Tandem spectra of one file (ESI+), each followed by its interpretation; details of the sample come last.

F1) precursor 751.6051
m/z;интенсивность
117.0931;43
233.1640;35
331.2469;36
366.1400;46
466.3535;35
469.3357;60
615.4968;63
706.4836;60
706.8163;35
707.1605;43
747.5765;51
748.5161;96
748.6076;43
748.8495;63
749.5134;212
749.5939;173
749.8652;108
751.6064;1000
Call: No annotation. RT 10.6 min.

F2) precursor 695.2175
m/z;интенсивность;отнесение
89.0591;159;C4H9O2+
107.0646;48;
133.0872;132;
166.0243;55;
177.1098;104;
214.9995;48;
221.1351;65;
276.1524;49;
279.0833;55;C12H16NaO6+
415.2477;51;C25H35O5+
549.1605;1000;C26H29O13+
550.1611;165;
551.1444;80;
627.7681;49;
647.1121;64;
679.4100;193;
680.4056;80;
695.2177;853;precursor
Call: Ion formula probably C30H40NaO17+. A better scan would help confirm this. RT 2.9 min.

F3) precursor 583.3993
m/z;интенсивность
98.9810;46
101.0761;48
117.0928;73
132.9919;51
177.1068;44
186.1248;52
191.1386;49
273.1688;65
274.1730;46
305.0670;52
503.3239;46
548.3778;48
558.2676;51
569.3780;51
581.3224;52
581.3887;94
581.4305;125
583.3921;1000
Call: Ion formula probably C34H56NaO6+. This ion alone may not settle the call. RT 7.3 min.

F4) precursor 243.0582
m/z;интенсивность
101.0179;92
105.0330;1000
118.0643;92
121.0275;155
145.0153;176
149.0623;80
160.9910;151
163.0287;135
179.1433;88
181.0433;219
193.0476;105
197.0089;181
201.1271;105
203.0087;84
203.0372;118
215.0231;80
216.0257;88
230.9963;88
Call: By mass alone: 118.0643 C8H8N+. Tentative formulas, best first: C13H11N2OS+ (score 0.10, explains 29%). RT 4.4 min.

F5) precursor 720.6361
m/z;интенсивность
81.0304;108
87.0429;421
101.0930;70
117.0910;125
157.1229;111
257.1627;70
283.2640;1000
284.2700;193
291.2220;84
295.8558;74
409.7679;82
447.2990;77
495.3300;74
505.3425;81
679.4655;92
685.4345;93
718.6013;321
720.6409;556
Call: By mass alone: 157.1229 C9H17O2+, 87.0429 C4H7O2+. RT 10.7 min.

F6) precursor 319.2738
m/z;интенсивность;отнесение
119.0819;56;
123.0362;60;
123.1178;48;
127.1099;79;
174.0909;57;C11H12NO+
184.1695;1000;C11H22NO+
185.1724;65;
209.0769;40;
227.2087;42;
235.1228;51;
251.1702;46;
272.1203;43;
282.8585;43;
301.0828;54;
302.1719;40;
317.1611;56;
319.2745;304;precursor
Call: Likely formula C20H34N2O ([M+H]+, ion C20H35N2O+). RT 3.8 min.

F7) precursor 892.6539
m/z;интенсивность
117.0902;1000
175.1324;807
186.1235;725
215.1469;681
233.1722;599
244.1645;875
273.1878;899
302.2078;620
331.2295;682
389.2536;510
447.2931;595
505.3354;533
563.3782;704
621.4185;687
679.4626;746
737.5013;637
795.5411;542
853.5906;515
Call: No confident match or formula. RT 9.4 min.

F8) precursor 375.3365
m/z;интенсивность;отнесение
240.2322;1000;C15H30NO+
241.2344;142;
375.3373;733;precursor
Call: [M]+ of C24H43N2O; probably benzyl-[3-(dodecanoylamino)propyl]-dimethylazanium, CCCCCCCCCCCC(=O)NCCC[N+](C)(C)Cc1ccccc1 or a near isomer. RT 5.1 min.
Chance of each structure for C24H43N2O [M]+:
  benzyl-[3-(dodecanoylamino)propyl]-dimethylazanium, CCCCCCCCCCCC(=O)NCCC[N+](C)(C)Cc1ccccc1 0.73
  none of these 0.27

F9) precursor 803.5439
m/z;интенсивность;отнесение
119.0527;62;
231.0648;60;C13H11O4+
298.0133;57;
299.2404;55;
340.1831;55;
413.2676;1000;
414.2744;210;
431.2728;106;
435.2394;59;C24H35O7+
441.0430;59;
450.2870;64;
454.2688;75;
546.0002;59;
572.7692;59;
648.1785;64;
703.9142;59;
724.5020;59;
803.5507;249;precursor
Call: Ion formula probably C48H76NaO8+. RT 5.0 min.

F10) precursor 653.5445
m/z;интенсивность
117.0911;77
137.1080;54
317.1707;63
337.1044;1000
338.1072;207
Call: By mass alone: 137.1080 C8H13N2+, 117.0911 C6H13O2+. RT 10.1 min.

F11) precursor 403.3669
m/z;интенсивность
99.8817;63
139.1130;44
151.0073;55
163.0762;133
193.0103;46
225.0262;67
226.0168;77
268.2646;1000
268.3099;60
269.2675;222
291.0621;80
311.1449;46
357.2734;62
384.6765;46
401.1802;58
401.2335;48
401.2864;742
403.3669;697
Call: Ion formula probably C26H47N2O+. RT 5.7 min.

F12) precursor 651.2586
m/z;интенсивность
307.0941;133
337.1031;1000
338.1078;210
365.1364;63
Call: Ion formula probably C36H38N2NaO8+. What was isolated is the M+2 isotope of that ion. RT 4.9 min.

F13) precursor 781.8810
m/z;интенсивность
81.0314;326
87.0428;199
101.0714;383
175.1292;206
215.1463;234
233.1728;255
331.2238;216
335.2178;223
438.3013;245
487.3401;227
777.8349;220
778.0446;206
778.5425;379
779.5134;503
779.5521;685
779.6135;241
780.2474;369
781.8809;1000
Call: By mass alone: 101.0714 C4H9N2O+, 87.0428 C4H7O2+. RT 9.6 min.

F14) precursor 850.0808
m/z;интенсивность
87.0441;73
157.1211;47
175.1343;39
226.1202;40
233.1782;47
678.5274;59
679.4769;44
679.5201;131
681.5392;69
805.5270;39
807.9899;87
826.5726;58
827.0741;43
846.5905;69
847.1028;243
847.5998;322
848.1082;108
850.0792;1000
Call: By mass alone: 87.0441 C4H7O2+. RT 9.8 min.

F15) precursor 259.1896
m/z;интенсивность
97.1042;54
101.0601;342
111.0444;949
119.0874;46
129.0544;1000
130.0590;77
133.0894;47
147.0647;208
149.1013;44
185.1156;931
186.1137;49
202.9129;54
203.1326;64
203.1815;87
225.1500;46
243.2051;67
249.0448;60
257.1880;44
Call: By mass alone: 101.0601 C5H9O2+. RT 6.1 min.

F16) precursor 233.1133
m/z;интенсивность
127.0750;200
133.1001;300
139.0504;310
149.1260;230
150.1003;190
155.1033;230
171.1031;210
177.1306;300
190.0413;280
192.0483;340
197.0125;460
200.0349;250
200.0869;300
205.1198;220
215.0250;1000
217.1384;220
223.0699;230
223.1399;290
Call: Ion formula probably C12H18NaO3+. This ion alone may not settle the call. RT 3.8 min.

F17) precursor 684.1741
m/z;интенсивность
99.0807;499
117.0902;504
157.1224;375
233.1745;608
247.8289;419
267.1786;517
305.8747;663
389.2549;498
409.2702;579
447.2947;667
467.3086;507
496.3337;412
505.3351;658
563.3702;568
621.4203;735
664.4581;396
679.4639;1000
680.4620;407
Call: By mass alone: 157.1224 C9H17O2+, 99.0807 C6H11O+. RT 10.3 min.

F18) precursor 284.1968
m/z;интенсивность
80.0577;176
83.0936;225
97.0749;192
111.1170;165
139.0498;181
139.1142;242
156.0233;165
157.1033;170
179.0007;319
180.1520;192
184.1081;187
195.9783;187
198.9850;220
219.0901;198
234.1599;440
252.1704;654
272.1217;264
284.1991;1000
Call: Precursor loses CH4O to 252.1704. By mass alone: 139.0498 C6H7N2O2+, 111.1170 C8H15+. RT 3.1 min.

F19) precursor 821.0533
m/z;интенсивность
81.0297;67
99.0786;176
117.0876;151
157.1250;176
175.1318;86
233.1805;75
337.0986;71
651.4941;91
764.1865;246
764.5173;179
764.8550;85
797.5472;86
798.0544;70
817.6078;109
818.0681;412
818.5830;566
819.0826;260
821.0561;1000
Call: Unassigned. RT 9.6 min.

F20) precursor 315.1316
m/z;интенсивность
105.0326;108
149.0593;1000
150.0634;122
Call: Tentative formulas, best first: C10H24N2O7P+ (score 0.10, explains 94%); C17H19N2O4+ (score 0.09, explains 94%). RT 12.8 min.

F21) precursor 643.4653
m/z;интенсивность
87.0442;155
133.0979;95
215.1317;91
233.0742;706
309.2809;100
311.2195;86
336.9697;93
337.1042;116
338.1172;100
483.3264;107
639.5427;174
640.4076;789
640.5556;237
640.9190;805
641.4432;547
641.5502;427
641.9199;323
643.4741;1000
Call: By mass alone: 87.0442 C4H7O2+. RT 11.0 min.

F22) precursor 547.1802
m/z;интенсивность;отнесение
105.0314;73;
233.0797;146;C13H13O4+
234.0791;43;
337.1042;1000;C20H17O5+
338.1067;116;
472.7800;45;
526.9742;96;
527.4955;185;
Call: Ion formula probably C27H31O12+. RT 12.9 min.
Chance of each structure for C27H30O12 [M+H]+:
  COc1cc(C2Oc3c(OC)cc(C=CC(=O)OC4CC(O)(C(=O)O)CC(O)C4O)cc3C2CO)ccc1O 0.21
  COc1cc(C2Oc3c(OC)cc(C=CC(=O)OC4C(O)CC(O)(C(=O)O)CC4O)cc3C2CO)ccc1O 0.05
  none of these 0.74

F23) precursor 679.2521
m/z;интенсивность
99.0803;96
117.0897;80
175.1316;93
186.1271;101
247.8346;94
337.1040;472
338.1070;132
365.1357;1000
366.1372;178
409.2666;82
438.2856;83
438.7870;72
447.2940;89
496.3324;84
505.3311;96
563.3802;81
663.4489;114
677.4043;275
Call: Unknown. RT 10.4 min.

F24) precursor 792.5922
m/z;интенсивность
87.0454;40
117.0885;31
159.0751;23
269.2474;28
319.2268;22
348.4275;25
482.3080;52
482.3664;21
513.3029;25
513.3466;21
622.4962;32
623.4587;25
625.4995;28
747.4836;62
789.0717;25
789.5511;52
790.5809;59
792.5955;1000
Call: Ion formula probably C44H83NNaO9+. This ion alone may not settle the call. RT 9.7 min.

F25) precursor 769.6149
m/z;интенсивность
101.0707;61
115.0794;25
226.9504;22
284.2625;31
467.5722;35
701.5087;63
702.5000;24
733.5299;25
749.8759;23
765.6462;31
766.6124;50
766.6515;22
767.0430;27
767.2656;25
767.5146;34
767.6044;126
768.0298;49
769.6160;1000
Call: By mass alone: 101.0707 C4H9N2O+. RT 10.5 min.

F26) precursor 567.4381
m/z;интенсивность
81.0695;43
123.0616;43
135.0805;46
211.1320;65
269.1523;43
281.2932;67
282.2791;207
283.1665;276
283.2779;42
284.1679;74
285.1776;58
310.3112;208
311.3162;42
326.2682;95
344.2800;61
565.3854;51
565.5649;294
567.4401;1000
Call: By mass alone: 135.0805 C9H11O+, 81.0695 C6H9+. RT 9.8 min.

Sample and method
Source: Homo sapiens
Mass spectrometer: maXis
Material: feces
Data set: Danone fermentation study
